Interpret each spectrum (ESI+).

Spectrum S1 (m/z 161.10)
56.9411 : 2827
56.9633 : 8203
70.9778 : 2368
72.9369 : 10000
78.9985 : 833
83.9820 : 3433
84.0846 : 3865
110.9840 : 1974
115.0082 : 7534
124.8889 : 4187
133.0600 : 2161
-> Reads as inorganic or metal-containing ion. This scan alone may not settle the call. Estimated probability 0.78. It comes off at 1.6 min.

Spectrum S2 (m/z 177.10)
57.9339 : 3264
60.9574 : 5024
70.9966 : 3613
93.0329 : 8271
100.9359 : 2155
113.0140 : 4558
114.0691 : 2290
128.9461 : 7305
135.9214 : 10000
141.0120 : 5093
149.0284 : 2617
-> Reads as inorganic or metal-containing ion. This scan alone may not settle the call. Estimated probability 0.78. It comes off at 1.6 min.

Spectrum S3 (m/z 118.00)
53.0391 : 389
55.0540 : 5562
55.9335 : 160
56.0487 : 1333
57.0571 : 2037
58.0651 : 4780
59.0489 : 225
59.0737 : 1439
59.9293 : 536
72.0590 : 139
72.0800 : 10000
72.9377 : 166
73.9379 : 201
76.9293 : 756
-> Reads as inorganic or metal-containing ion. This scan alone may not settle the call. Estimated probability 0.78. It comes off at 1.6 min.

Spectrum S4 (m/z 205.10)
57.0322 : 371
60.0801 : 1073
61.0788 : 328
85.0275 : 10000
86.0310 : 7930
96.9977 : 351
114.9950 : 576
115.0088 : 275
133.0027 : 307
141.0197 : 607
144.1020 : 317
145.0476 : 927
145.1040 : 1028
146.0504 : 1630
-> Reads as inorganic or metal-containing ion. This scan alone may not settle the call. Estimated probability 0.78. It comes off at 1.6 min.

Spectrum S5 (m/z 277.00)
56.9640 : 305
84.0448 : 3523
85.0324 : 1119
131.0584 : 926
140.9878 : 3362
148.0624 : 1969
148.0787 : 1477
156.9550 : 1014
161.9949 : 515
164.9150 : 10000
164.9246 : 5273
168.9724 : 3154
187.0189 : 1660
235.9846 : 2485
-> Reads as inorganic or metal-containing ion. This scan alone may not settle the call. Estimated probability 0.78. It comes off at 1.6 min.

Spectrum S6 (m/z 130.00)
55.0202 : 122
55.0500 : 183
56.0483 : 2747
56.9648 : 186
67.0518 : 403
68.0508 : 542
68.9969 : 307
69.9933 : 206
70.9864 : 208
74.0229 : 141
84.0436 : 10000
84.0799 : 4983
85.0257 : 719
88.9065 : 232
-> Reads as inorganic or metal-containing ion. This scan alone may not settle the call. Estimated probability 0.78. It comes off at 1.6 min.

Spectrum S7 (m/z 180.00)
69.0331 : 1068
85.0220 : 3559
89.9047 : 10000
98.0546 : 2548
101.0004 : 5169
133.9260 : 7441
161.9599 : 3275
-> Reads as inorganic or metal-containing ion. This scan alone may not settle the call. Estimated probability 0.78. It comes off at 1.6 min.

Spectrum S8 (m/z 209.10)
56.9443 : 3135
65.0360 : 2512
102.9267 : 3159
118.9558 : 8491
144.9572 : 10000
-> Reads as inorganic or metal-containing ion. This scan alone may not settle the call. Estimated probability 0.78. It comes off at 1.6 min.

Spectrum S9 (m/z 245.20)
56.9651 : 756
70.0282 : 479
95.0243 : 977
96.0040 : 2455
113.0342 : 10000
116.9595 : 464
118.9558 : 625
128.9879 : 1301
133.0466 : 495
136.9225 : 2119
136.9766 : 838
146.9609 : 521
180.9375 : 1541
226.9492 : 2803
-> Reads as inorganic or metal-containing ion. This scan alone may not settle the call. Estimated probability 0.78. It comes off at 1.6 min.

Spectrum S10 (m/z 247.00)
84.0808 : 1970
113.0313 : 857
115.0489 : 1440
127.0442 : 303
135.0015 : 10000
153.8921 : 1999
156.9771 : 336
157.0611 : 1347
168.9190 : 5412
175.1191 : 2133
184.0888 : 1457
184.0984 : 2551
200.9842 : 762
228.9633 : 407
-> Reads as inorganic or metal-containing ion. This scan alone may not settle the call. Estimated probability 0.78. It comes off at 1.6 min.

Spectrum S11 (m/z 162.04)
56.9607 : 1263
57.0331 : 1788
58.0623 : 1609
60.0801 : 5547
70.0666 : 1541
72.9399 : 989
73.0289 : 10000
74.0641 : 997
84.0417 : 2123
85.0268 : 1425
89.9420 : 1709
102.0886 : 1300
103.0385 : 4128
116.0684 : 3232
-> Fragments with one fitting formula: 103.0385 C4H7O3+, 73.0289 C3H5O2+, 57.0331 C3H5O+. It comes off at 1.6 min.

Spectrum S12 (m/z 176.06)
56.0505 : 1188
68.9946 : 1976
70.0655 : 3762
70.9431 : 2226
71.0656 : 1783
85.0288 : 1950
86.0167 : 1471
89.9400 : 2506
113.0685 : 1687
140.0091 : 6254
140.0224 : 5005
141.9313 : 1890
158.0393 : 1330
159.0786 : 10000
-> Reads as inorganic or metal-containing ion. This scan alone may not settle the call. Estimated probability 0.78. It comes off at 1.6 min.

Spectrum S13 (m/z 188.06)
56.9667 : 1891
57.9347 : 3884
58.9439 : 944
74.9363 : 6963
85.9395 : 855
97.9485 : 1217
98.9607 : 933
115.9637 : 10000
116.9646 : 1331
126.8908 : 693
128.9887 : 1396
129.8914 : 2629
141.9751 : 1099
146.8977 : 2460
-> Reads as inorganic or metal-containing ion. Estimated probability 0.80. It comes off at 1.6 min.

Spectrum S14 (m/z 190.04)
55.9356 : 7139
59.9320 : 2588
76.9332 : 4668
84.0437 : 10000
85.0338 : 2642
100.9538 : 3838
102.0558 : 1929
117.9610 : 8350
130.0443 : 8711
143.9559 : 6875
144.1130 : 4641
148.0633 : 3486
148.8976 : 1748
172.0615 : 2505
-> Reads as inorganic or metal-containing ion. This scan alone may not settle the call. Estimated probability 0.78. It comes off at 1.6 min.

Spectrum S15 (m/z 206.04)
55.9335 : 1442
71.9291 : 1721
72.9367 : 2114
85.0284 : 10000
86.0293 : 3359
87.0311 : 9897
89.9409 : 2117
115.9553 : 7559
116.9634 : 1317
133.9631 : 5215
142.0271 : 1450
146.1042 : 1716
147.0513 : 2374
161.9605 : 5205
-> Reads as inorganic or metal-containing ion. Estimated probability 0.80. It comes off at 1.6 min.

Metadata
Organism or sample type: Mus musculus
MS platform: ABI Sciex 5600 TripleTOF
Genotype: wild type
Material: serum
Treatment: untreated control
Run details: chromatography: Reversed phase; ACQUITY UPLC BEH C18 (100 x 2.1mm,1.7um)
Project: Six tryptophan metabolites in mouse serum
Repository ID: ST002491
